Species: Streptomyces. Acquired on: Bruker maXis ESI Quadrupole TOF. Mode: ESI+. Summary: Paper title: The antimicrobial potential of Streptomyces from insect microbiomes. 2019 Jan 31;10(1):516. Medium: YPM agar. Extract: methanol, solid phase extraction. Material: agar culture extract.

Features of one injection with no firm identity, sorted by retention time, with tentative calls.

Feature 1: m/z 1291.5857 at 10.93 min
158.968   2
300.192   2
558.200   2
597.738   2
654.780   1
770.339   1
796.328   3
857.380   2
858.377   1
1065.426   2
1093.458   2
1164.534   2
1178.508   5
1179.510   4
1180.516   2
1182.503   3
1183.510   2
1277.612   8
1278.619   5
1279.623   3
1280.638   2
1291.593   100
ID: Ion formula probably C62H84N12NaO17+. Class: Peptidomimetics. Another ion of the same compound would help confirm this.

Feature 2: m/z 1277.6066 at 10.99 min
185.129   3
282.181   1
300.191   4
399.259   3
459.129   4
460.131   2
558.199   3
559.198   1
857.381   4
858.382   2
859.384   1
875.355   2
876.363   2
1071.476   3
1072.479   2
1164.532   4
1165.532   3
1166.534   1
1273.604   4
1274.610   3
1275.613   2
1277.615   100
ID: Likely Actinomycin D-CD, CCC(C)C1NC(=O)C(NC(=O)c2cccc3oc4c(C)c(=O)c(N)c(C(=O)NC5C(=O)NC(C(C)C)C(=O)N6CCCC6C(=O)N(C)CC(=O)N(C)C(C(C)C)C(=O)OC5C)c-4nc23)C(C)OC(=O)C(C(C)C)N(C)C(=O)CN(C)C(=O)C2CCCN2C1=O or a close isomer (C62H86N12O16, [M+Na]+).

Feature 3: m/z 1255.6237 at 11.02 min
203.140   9 [C9H19N2O3+]
268.165   7
282.181   34
300.191   97
301.195   21
381.247   6
399.259   48
400.262   13
459.129   47
460.131   22
558.197   38
559.201   9
657.266   10
857.381   100
858.385   55
859.387   18
928.451   8
956.449   46
957.450   25
958.454   10
1228.641   6 [C61H86N11O16+ (HCN lost)]
1255.633   30 [C62H87N12O16+ (precursor)]
ID: [M+H]+ of C62H86N12O16; a weak lead is Actinomycin D, Cc1c2oc3c(C)ccc(C(=O)NC4C(=O)NC(C(C)C)C(=O)N5CCCC5C(=O)N(C)CC(=O)N(C)C(C(C)C)C(=O)OC4C)c3nc-2c(C(=O)NC2C(=O)NC(C(C)C)C(=O)N3CCCC3C(=O)N(C)CC(=O)N(C)C(C(C)C)C(=O)OC2C)c(N)c1=O or something close to it. Class: Peptidomimetics.
Chance of each structure for C62H86N12O16 [M+H]+: Actinomycin D, Cc1c2oc3c(C)ccc(C(=O)NC4C(=O)NC(C(C)C)C(=O)N5CCCC5C(=O)N(C)CC(=O)N(C)C(C(C)C)C(=O)OC4C)c3nc-2c(C(=O)NC2C(=O)NC(C(C)C)C(=O)N3CCCC3C(=O)N(C)CC(=O)N(C)C(C(C)C)C(=O)OC2C)c(N)c1=O 0.67; Cc1c2oc3c(C)ccc(C(N)=O)c3nc-2c(C(=O)N(C2C(=O)NC(C(C)C)C(=O)N3CCCC3C(=O)N(C)CC(=O)N(C)C(C(C)C)C(=O)OC2C)C2C(=O)NC(C(C)C)C(=O)N3CCCC3C(=O)N(C)CC(=O)N(C)C(C(C)C)C(=O)OC2C)c(N)c1=O 0.10; Cc1c2nc3c(C)ccc(C(=O)NC4C(=O)NC(C(C)C)C(=O)N5CCCC5C(=O)N(C)CC(=O)N(C)C(C(C)C)C(=O)OC4C)c3oc-2c(C(=O)NC2C(=O)NC(C(C)C)C(=O)N3CCCC3C(=O)N(C)CC(=O)N(C)C(C(C)C)C(=O)OC2C)c(=O)c1N 0.07; Actinomycin D-CD, CCC(C)C1NC(=O)C(NC(=O)c2cccc3oc4c(C)c(=O)c(N)c(C(=O)NC5C(=O)NC(C(C)C)C(=O)N6CCCC6C(=O)N(C)CC(=O)N(C)C(C(C)C)C(=O)OC5C)c-4nc23)C(C)OC(=O)C(C(C)C)N(C)C(=O)CN(C)C(=O)C2CCCN2C1=O 0.04; Cc1c2oc3c(C)ccc(C(=O)OC(C)C4NC(=O)C(C(C)C)N(C)C(=O)CN(C)C(=O)C5CCCN5C(=O)C(C(C)C)NC4=O)c3nc-2c(C(=O)OC(C)C2NC(=O)C(C(C)C)N(C)C(=O)CN(C)C(=O)C3CCCN3C(=O)C(C(C)C)NC2=O)c(N)c1=O 0.04; not listed 0.08
